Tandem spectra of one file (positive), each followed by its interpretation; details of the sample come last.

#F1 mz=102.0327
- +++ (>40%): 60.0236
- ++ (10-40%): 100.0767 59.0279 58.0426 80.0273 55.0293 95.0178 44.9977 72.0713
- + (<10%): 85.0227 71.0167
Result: Losses from the precursor: C2H2O to 60.0236, HNCO to 59.0279, CO2 to 58.0426. Formula: undetermined. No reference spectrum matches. tR 1.0 min.

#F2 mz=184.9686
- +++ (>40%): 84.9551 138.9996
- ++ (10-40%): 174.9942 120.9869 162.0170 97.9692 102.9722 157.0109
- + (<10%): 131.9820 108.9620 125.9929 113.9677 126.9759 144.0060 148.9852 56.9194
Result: Reads as inorganic or metal-containing ion. tR 2.1 min.

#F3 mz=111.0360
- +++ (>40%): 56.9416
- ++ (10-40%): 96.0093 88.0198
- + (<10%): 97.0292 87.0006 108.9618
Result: Formula: undetermined. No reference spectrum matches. tR 2.2 min.

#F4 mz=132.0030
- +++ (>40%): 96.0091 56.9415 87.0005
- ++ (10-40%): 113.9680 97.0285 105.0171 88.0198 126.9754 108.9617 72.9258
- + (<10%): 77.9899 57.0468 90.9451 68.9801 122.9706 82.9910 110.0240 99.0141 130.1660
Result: Formula: undetermined. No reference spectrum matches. tR 4.5 min.

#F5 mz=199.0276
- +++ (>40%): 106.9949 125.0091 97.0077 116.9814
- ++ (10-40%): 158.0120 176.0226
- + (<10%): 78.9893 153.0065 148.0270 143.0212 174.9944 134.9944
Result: Candidate ion formulas, none certain: C6H7N4O2S+ 0.12. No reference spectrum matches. tR 4.8 min.

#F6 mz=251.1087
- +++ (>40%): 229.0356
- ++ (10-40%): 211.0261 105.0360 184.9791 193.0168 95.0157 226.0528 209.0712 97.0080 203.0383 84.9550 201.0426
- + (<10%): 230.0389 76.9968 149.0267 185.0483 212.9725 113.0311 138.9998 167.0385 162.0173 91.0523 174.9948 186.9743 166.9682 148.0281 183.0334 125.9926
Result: Likely calcium adduct ion: CaC8H23N2O2S+. tR 5.9 min.

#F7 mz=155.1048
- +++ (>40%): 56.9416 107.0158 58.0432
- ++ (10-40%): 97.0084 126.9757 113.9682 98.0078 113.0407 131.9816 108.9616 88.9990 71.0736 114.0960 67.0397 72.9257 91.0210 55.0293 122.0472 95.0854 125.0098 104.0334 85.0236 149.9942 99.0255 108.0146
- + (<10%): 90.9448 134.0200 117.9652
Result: Tentative composition C9H15O2+. A better scan would help confirm this. Some main peaks are unassigned, so the spectrum may be mixed. tR 6.6 min.

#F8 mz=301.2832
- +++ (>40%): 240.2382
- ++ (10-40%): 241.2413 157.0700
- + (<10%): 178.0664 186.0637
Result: Likely formula C17H36N2O2 ([M+H]+, ion C17H37N2O2+). Some main peaks are unassigned, so the spectrum may be mixed. tR 7.3 min.

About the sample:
Source: Taonia atomaria
Mass spectrometer: LCMS-qTOF
Study design: Surface metabolites of the brown alga Taonia atomaria were extracted by a brief methanol dip as part of the EMBRC-France EMPREINTES project.
Preparation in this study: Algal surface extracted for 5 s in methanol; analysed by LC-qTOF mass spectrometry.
Extract: methanol, 5 s surface dip
Material: algal surface extract
Project: Taonia atomaria EMPREINTES project
Accession: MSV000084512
